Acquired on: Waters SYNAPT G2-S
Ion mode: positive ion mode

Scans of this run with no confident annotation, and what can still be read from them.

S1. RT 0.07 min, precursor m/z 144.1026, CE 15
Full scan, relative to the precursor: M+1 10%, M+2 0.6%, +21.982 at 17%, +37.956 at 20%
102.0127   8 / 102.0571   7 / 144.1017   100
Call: Composition C7H14NO2+; not identified further. This scan alone may not settle the call.

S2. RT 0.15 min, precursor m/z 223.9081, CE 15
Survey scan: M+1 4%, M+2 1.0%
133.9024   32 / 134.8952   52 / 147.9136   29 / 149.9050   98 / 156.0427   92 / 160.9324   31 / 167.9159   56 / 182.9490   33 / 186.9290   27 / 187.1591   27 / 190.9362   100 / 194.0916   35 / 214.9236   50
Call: Likely inorganic or metal-containing ion. This scan alone may not settle the call. Confidence 0.78.

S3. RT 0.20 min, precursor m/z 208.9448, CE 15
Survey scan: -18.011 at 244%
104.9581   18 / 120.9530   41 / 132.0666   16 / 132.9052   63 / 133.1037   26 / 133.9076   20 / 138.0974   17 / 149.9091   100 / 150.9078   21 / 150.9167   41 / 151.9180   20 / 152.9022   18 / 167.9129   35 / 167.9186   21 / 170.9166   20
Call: Likely inorganic or metal-containing ion. This scan alone may not settle the call. Confidence 0.78.
